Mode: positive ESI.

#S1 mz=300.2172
89.0598 [35%] 177.0674 [44%] 203.1436 [60%][C14H19O+ loss of C2H11NO3] 205.1227 [45%][C13H17O2+ loss of C3H13NO2] 219.1381 [50%][C14H19O2+ loss of C2H11NO2] 223.1332 [48%][C13H19O3+ loss of C3H11NO] 237.1486 [57%][C14H21O3+ loss of C2H9NO] 247.1332 [74%] 265.1436 [75%] 283.1541 [100%]
-> Tentative composition C16H30NO4+. Another ion of the same compound would help confirm this. Retention 6.7 min.

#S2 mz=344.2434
95.0493 [39%][C6H7O+] 231.1384 [14%][C15H19O2+ loss of C3H15NO3] 245.1545 [19%][C16H21O2+ loss of C2H13NO3] 249.1484 [21%][C15H21O3+ loss of C3H13NO2] 263.1645 [100%][C16H23O3+ loss of C2H11NO2] 267.1589 [18%][C15H23O4+ loss of C3H11NO] 281.1750 [33%][C16H25O4+ loss of C2H9NO] 291.1955 [16%][C18H27O3+ loss of 2 H2O + NH3] 309.1694 [14%] 344.2446 [17%][C18H34NO5+ precursor]
-> Tentative composition C18H34NO5+. Retention 6.8 min.

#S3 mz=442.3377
99.0807 [4%] 101.0963 [3%] 115.0756 [8%][C6H11O2+] 117.0912 [100%][C6H13O2+] 175.1331 [42%][C9H19O3+] 233.1751 [14%][C12H25O4+] 251.1855 [7%][C12H27O5+ loss of C9H21NO3] 291.2170 [2%] 309.2277 [2%] 425.3113 [16%][C21H45O8+ loss of NH3]
-> [M+NH4]+ of C21H44O8, probably PPG (7), CC(O)COC(C)COC(C)COC(C)COC(C)COC(C)COC(C)CO. Likely class: Organooxygen compounds. Retention 6.9 min.
Candidates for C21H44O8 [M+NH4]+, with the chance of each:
  0.76 PPG (7), CC(O)COC(C)COC(C)COC(C)COC(C)COC(C)COC(C)CO
  0.04 CC(O)COCC(C)OCC(C)OCC(C)OCC(C)OCC(C)OCC(C)O
  0.20 something else

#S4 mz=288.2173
123.0806 [65%][C8H11O+ loss of C7H19NO3] 167.0704 [50%] 179.1069 [100%] 193.1227 [70%][C12H17O2+ loss of C3H13NO2] 225.1489 [82%][C13H21O3+ loss of C2H9NO] 235.1697 [67%][C15H23O2+ loss of 2 H2O + NH3] 239.1283 [99%] 253.1443 [71%] 253.1806 [58%][C15H25O3+ loss of H2O + NH3] 270.2064 [70%][C15H28NO3+ loss of H2O]
-> Tentative composition C15H30NO4+. Retention 6.9 min.

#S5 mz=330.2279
86.0602 [13%][C4H8NO+] 95.0856 [9%][C7H11+] 109.1013 [12%][C8H13+] 153.0910 [7%][C9H13O2+ loss of C8H19NO3] 167.1068 [12%][C10H15O2+ loss of C7H17NO3] 231.1748 [7%][C16H23O+ loss of CH9NO4] 249.1855 [11%][C16H25O2+ loss of CH7NO3] 259.1695 [15%][C17H23O2+ loss of H9NO3] 277.1803 [52%][C17H25O3+ loss of 2 H2O + NH3] 312.2899 [100%]
-> Tentative composition C17H32NO5+. A better scan would help confirm this. Retention 7.0 min.

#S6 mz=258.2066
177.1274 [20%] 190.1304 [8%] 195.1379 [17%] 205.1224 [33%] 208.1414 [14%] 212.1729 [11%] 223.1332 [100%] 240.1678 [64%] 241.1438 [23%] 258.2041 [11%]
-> Ion formula C14H28NO3+; adduct and structure open. Much of the strong signal is not assigned to this ion. Retention 7.1 min.

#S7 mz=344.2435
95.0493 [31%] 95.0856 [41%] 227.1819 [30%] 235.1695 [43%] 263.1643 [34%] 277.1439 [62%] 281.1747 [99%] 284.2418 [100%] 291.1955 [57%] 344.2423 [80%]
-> By mass alone: 95.0856 C7H11+, 95.0493 C6H7O+. Retention 7.3 min.

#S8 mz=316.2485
137.0963 [56%][C9H13O+ loss of C8H21NO3] 141.0910 [11%][C8H13O2+ loss of C9H21NO2] 161.0962 [23%][C11H13O+ loss of C6H21NO3] 163.0755 [25%][C10H11O2+ loss of C7H23NO2] 217.1590 [14%][C15H21O+ loss of C2H13NO3] 235.1695 [28%][C15H23O2+ loss of C2H11NO2] 245.1536 [12%] 254.2118 [16%][C15H28NO2+ loss of C2H6O2] 263.1645 [100%] 281.1751 [29%]
-> Ion C17H34NO4+, likely [M+NH4]+ of C17H30O4; structure open. Retention 7.4 min.

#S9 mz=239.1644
91.0543 [12%][C7H7+ loss of C7H16O3] 93.0700 [11%][C7H9+ loss of C7H14O3] 95.0493 [23%][C6H7O+ loss of C8H16O2] 95.0857 [12%][C7H11+ loss of C7H12O3] 105.0337 [92%][C7H5O+ loss of C7H18O2] 109.0650 [82%][C7H9O+ loss of C7H14O2] 123.0806 [15%][C8H11O+ loss of C6H12O2] 163.0755 [94%] 221.1540 [93%][C14H21O2+ loss of H2O] 239.1645 [100%][C14H23O3+ precursor]
-> Ion C14H23O3+, likely [M+H]+ of C14H22O3; structure open. Retention 7.5 min.

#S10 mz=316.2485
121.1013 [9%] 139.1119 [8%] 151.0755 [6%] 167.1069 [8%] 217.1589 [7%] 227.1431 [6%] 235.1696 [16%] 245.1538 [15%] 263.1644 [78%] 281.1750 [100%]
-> Ion formula C17H34NO4+; adduct and structure open. A better scan would help confirm this. Much of the strong signal is not assigned to this ion. Retention 7.5 min.

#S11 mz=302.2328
109.1014 [11%][C8H13+ loss of C8H19NO4] 119.0856 [20%][C9H11+ loss of C7H21NO4] 123.0806 [22%][C8H11O+ loss of C8H21NO3] 137.0963 [26%][C9H13O+ loss of C7H19NO3] 151.1118 [12%][C10H15O+ loss of C6H17NO3] 153.0549 [20%][C8H9O3+ loss of C8H23NO] 207.1382 [88%][C13H19O2+ loss of C3H13NO2] 225.1488 [100%][C13H21O3+ loss of C3H11NO] 239.1644 [43%][C14H23O3+ loss of C2H9NO] 267.1595 [21%]
-> Ion C16H32NO4+, likely [M+NH4]+ of C16H28O4; structure open. Retention 7.6 min.

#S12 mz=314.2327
95.0493 [53%][C6H7O+] 95.0857 [52%][C7H11+] 233.1539 [51%][C15H21O2+ loss of C2H11NO2] 251.1642 [62%][C15H23O3+ loss of C2H9NO] 261.1851 [100%][C17H25O2+ loss of 2 H2O + NH3] 269.1727 [48%] 270.1787 [54%] 278.1836 [70%] 279.1959 [38%][C17H27O3+ loss of H2O + NH3] 314.2335 [55%][C17H32NO4+ precursor]
-> Ion C17H32NO4+, likely [M+NH4]+ of C17H28O4; structure open. Retention 7.6 min.

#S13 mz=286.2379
81.0701 [19%][C6H9+] 88.0759 [18%] 95.0857 [27%][C7H11+ loss of C9H21NO3] 106.0862 [23%] 109.1013 [27%][C8H13+ loss of C8H19NO3] 205.1583 [22%][C14H21O+ loss of C2H11NO2] 223.1694 [61%][C14H23O2+ loss of C2H9NO] 233.1538 [55%] 251.1646 [100%] 269.1750 [44%]
-> Tentative composition C16H32NO3+. Retention 7.7 min.

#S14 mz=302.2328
81.0701 [46%][C6H9+] 113.0600 [58%][C6H9O2+ loss of C10H23NO2] 207.1385 [62%][C13H19O2+ loss of C3H13NO2] 234.1574 [82%] 235.1333 [54%] 239.1646 [89%][C14H23O3+ loss of C2H9NO] 249.1854 [100%][C16H25O2+ loss of 2 H2O + NH3] 252.1679 [58%] 253.1438 [72%] 267.1947 [70%]
-> Ion C16H32NO4+, likely [M+NH4]+ of C16H28O4; structure open. Retention 7.8 min.

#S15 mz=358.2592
81.0700 [27%][C6H9+] 95.0856 [30%][C7H11+] 249.1849 [29%][C16H25O2+ loss of C3H11NO3] 259.1691 [23%][C17H23O2+ loss of C2H13NO3] 277.1805 [85%][C17H25O3+ loss of C2H11NO2] 295.1910 [100%][C17H27O4+ loss of C2H9NO] 305.1748 [20%] 305.2117 [32%][C19H29O3+ loss of 2 H2O + NH3] 313.2020 [21%][C17H29O5+ loss of C2H7N] 358.2596 [44%][C19H36NO5+ precursor]
-> Tentative composition C19H36NO5+. Retention 7.8 min.

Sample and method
Source given for the study: Ocean Environmental Samples
MS platform: Q Exactive
Method: Q Exactive LC-MS
Study: 220420 PlumesBlooms EnvMetabOrbi
Accession: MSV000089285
